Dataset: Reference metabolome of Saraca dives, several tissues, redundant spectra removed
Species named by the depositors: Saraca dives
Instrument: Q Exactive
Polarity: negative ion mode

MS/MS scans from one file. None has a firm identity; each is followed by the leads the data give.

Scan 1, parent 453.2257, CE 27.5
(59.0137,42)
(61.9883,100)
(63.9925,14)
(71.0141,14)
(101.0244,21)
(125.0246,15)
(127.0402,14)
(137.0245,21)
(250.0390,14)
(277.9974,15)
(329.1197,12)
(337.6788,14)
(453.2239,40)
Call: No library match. No formula scored well. Small ions: 127.0402 C6H7O3-, 125.0246 C6H5O3-, 101.0244 C4H5O3-, 71.0141 C3H3O2-, 59.0137 C2H3O2-.

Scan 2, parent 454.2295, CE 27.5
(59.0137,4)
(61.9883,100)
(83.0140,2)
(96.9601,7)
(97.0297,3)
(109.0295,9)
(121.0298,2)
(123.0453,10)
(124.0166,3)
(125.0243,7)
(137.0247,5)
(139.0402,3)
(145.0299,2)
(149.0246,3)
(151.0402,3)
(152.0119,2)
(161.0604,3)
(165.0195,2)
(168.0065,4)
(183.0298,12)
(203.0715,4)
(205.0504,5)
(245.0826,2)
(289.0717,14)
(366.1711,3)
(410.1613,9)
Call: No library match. Tentative formulas, best first: C19H36NO11- (76% of fragment height). If C19H36NO11-: main product ions: 205.0504 C11H9O4-, 203.0715 C12H11O3-, 183.0298 C8H7O5-, 137.0247 C7H5O3-, 125.0243 C6H5O3-, 123.0453 C7H7O2-, 109.0295 C6H5O2-.

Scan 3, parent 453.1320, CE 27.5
(59.0138,100) "C2H3O2-"
(61.9882,53)
(69.9978,9)
(109.0299,12) "C6H5O2-"
(125.0245,29) "C6H5O3-"
(136.0536,10) "C8H8O2-•"
(137.0243,31) "C7H5O3-"
(150.0318,23) "C8H6O3-•"
(151.0397,18) "C8H7O3-"
(165.0188,22) "C8H5O4-"
(171.1032,12) "C9H15O3-"
(229.1714,12)
(238.1530,13)
(276.0560,12) "C15H13ClO3-•"
(287.0565,30) "C15H11O6-"
(288.0611,16)
(289.0708,19) "C9H18ClO8-"
(385.1297,23) "C21H21O7-"
(392.2920,23)
(393.2953,14)
Call: Tentative composition C22H26ClO8-. Confidence 0.61.

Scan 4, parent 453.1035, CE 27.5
(59.0136,2)
(67.0188,1)
(71.0139,4) "C3H3O2-"
(83.0138,1)
(85.0296,2)
(95.0138,2) "C5H3O2-"
(97.0295,1)
(101.0246,2)
(107.0140,8)
(111.0087,4) "C5H3O3-"
(113.0244,1)
(123.0088,19)
(124.0167,20) "C6H4O3-•"
(125.0245,40) "C6H5O3-"
(126.0277,1)
(127.0037,1)
(136.9884,2)
(137.0247,1)
(138.0320,1)
(139.0037,6)
(139.0401,8) "C7H7O3-"
(140.0118,6) "C6H4O4-•"
(141.0189,1)
(151.0036,8)
(168.0064,7) "C7H4O5-•"
(169.0142,45) "C7H5O5-"
(170.0173,2)
(183.0297,4) "C8H7O5-"
(211.0244,1)
(297.0614,3) "C13H13O8-"
(313.0564,10) "C13H13O9-"
(327.0719,2)
(453.1035,100) "C20H21O12- (precursor)"
Call: [M-H]- of C20H22O12; a weak lead is COc1cc(O)cc(OC2OC(COC(=O)c3cc(O)c(O)c(O)c3)C(O)C(O)C2O)c1 or something close to it. Confidence 0.52.

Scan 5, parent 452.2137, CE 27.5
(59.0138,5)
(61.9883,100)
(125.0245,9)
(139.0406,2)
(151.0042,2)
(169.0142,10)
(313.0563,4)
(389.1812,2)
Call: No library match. Tentative formulas, best first: C19H34NO11- (94% of fragment height). If C19H34NO11-: fragment formulas: 169.0142 C7H5O5-, 125.0245 C6H5O3-, 59.0138 C2H3O2-.

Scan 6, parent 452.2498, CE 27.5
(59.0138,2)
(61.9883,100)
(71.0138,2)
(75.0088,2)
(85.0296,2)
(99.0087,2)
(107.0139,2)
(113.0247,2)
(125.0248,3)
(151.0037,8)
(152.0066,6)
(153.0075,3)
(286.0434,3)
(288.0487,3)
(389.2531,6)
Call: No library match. Tentative formulas, best first: C20H38NO10- (76% of fragment height).

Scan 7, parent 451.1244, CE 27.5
(57.0345,2)
(59.0138,4) "C2H3O2-"
(71.0137,2)
(81.0345,2)
(83.0138,3)
(89.0245,3)
(95.0503,2)
(97.0294,5) "C5H5O2-"
(109.0295,21) "C6H5O2-"
(121.0295,3)
(123.0452,16) "C7H7O2-"
(125.0245,17) "C6H5O3-"
(137.0244,20) "C7H5O3-"
(139.0403,3)
(149.0245,6) "C8H5O3-"
(151.0401,10) "C8H7O3-"
(161.0241,6) "C9H5O3-"
(161.0606,4)
(163.0396,2)
(164.0114,3)
(165.0192,8) "C8H5O4-"
(167.0348,2)
(175.0758,2)
(179.0353,7) "C9H7O4-"
(187.0401,4) "C11H7O3-"
(188.0475,4)
(202.0637,2)
(203.0712,13) "C12H11O3-"
(205.0503,7) "C11H9O4-"
(221.0817,3)
(245.0816,17) "C14H13O4-"
(289.0717,100) "C15H13O6-"
(290.0747,9)
(451.1293,8) "C21H23O11- (precursor)"
Call: [M-H]- of C21H24O11; a weak lead is Catechin 7-O-glucopyranoside, OCC1OC(Oc2cc(O)c3c(c2)OC(c2ccc(O)c(O)c2)C(O)C3)C(O)C(O)C1O or something close to it. Class: Flavonoids. Confidence 0.52.
Candidates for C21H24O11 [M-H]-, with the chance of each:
Catechin 7-O-glucopyranoside, OCC1OC(Oc2cc(O)c3c(c2)OC(c2ccc(O)c(O)c2)C(O)C3)C(O)C(O)C1O 38%
Catechin-5-O-glucoside, OCC1OC(Oc2cc(O)cc3c2CC(O)C(c2ccc(O)c(O)c2)O3)C(O)C(O)C1O 14%
none of these 48%

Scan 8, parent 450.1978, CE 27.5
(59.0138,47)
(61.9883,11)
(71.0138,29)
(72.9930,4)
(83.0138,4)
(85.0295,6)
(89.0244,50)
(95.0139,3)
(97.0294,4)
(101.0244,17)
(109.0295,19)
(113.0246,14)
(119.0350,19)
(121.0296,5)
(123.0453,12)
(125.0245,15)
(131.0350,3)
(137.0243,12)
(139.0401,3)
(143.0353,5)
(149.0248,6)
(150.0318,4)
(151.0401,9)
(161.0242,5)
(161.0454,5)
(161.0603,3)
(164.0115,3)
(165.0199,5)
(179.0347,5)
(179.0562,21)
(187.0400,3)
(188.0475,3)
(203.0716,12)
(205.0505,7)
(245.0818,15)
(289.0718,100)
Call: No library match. No formula scored well. Small ions: 125.0245 C6H5O3-, 123.0453 C7H7O2-, 119.0350 C4H7O4-, 113.0246 C5H5O3-, 109.0295 C6H5O2-, 101.0244 C4H5O3-, 89.0244 C3H5O3-, 85.0295 C4H5O2-, 71.0138 C3H3O2-, 59.0138 C2H3O2-.

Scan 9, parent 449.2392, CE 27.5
(59.0138,71) "C2H3O2-"
(61.9883,100)
(65.0033,6) "C4HO-"
(71.0138,20) "C3H3O2-"
(73.0294,2)
(83.0137,5) "C4H3O2-"
(85.0296,6) "C4H5O2-"
(87.0088,2)
(89.0244,28) "C3H5O3-"
(101.0245,13) "C4H5O3-"
(107.0138,10)
(109.0295,2)
(113.0246,10) "C5H5O3-"
(119.0351,15) "C4H7O4-"
(123.0454,6) "C7H7O2-"
(125.0245,11) "C6H5O3-"
(138.0560,3)
(143.0348,2)
(150.0322,7)
(151.0037,40)
(151.0399,8) "C8H7O3-"
(152.0112,5)
(153.0920,3)
(161.0456,4)
(167.0347,4)
(169.1234,12) "C10H17O2-"
(178.9986,7)
(179.0562,12) "C6H11O6-"
(209.1541,4) "C13H21O2-"
(285.0408,16)
(297.0974,2)
(303.0507,7)
(389.2180,19) "C19H33O8-"
(390.2207,3)
Call: Ion formula C21H37O10-; adduct and structure open. Confidence 0.99.

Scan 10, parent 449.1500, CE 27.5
(62.9641,28)
(78.9591,65) "O3P-"
(80.9747,34) "H2O3P-"
(149.0009,16) "C4H6O4P-"
(151.0036,3)
(179.0118,1)
(205.1596,9) "C14H21O-"
(242.9828,5) "C5H9O7P2-"
(285.0398,2)
(285.1261,2)
(355.1679,18) "C18H28O5P-"
(356.1705,2)
(385.1785,24)
(386.1819,2)
(449.1498,100) "C19H31O8P2- (precursor)"
Call: Ion C19H31O8P2-, likely [M-H]- of C19H32O8P2; structure open. Confidence 0.72.

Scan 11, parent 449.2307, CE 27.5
(78.9590,52) "O3P-"
(96.9696,6) "H2O4P-"
(151.0041,2)
(152.9958,100) "C3H6O5P-"
(171.0063,4)
(449.2308,11) "C21H38O8P- (precursor)"
Call: A weak lead: LPA 18:2;O, C21H39O8P, [M-H]-. Confidence 0.94.

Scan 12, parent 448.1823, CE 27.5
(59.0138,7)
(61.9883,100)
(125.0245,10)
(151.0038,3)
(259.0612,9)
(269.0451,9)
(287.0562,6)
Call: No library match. No formula scored well. Small ions: 125.0245 C6H5O3-, 59.0138 C2H3O2-.

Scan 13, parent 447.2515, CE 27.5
(78.9590,6) "O3P-"
(110.9853,4) "CH4O4P-"
(167.0117,2)
(185.0219,3)
(279.2327,100) "C18H31O2-"
(280.2362,10)
(447.2522,6) "C22H40O7P- (precursor)"
Call: [M-H]- of C22H41O7P; a weak lead is CCCCCC=CCC=CCCCCCCCC(=O)OCC(O)COP(=O)(O)OC or something close to it. Class: Glycerophospholipids. Confidence 0.56.
Candidates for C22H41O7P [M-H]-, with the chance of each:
CCCCCC=CCC=CCCCCCCCC(=O)OCC(O)COP(=O)(O)OC 56%
CCCCCC=CCC=CCCCCCCCC(=O)OC(CO)COP(=O)(O)OC (in silico) 6%
none of these 38%

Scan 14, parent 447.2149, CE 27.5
(59.0138,2)
(78.9590,57) "O3P-"
(96.9696,7) "H2O4P-"
(152.9958,100) "C3H6O5P-"
(153.9993,2)
(171.0063,5) "C3H8O6P-"
(211.1337,2)
(447.2148,10) "C21H36O8P- (precursor)"
Call: Probably LPA 18:3;O, C21H37O8P, as [M-H]-. Confidence 0.80.

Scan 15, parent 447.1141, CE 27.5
(59.0137,7) "C2H3O2-"
(71.0138,9) "C3H3O2-"
(73.0295,4) "C3H5O2-"
(85.0294,4) "C4H5O2-"
(89.0245,2)
(99.0088,2)
(101.0244,4) "C4H5O3-"
(108.0217,50) "C6H4O2-•"
(109.0298,18) "C6H5O2-"
(113.0245,2)
(124.0073,3)
(124.0165,2)
(125.0244,2)
(152.0115,89) "C7H4O4-•"
(153.0171,4)
(161.0458,2)
(163.0404,2)
(447.1139,100) "C18H23O13- (precursor)"
Call: [M-H]- of C18H24O13; a weak lead is O=C(O)c1cc(OC2OC(CO)C(O)C(O)C2OC2OCC(O)(CO)C2O)ccc1O or something close to it. Confidence 0.64.
Candidates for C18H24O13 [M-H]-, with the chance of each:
O=C(O)c1cc(OC2OC(CO)C(O)C(O)C2OC2OCC(O)(CO)C2O)ccc1O 64%
none of these 36%

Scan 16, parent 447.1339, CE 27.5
(62.9641,1)
(78.9590,39) "O3P-"
(96.9697,2) "H2O4P-"
(149.0009,17) "C4H6O4P-"
(158.9258,2)
(179.0115,2) "C5H8O5P-"
(205.1605,1)
(211.1342,1)
(417.1278,1)
(431.1013,2)
(447.1339,100) "C19H29O8P2- (precursor)"
Call: Tentative composition C19H29O8P2-. Confidence 0.57.
Candidates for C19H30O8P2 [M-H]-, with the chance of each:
CC(C)(C)c1ccc(OP2(=O)OCC3(COP(=O)(O)OC3)CO2)c(C(C)(C)C)c1 47%
none of these 53%
